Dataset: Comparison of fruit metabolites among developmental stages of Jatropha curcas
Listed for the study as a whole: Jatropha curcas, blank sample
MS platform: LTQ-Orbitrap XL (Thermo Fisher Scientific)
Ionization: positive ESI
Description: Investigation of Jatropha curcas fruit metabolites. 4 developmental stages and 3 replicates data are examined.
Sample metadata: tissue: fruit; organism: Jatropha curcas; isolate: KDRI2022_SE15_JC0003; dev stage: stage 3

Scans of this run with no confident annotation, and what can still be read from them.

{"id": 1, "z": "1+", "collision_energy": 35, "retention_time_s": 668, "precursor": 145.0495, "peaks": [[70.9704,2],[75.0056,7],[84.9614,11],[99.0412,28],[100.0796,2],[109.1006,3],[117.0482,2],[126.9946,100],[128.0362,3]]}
Ion formula probably C6H9O4+. Some main peaks are unassigned, so the spectrum may be mixed.

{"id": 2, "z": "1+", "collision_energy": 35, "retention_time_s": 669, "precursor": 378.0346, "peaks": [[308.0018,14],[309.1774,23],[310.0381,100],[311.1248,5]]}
Reads as inorganic or metal-containing ion. This scan alone may not settle the call.

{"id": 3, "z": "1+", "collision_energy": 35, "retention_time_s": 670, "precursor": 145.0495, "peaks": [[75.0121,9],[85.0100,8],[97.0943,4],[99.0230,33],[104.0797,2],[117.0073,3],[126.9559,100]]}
Ion formula probably C6H9O4+. This scan alone may not settle the call. Some main peaks are unassigned, so the spectrum may be mixed.
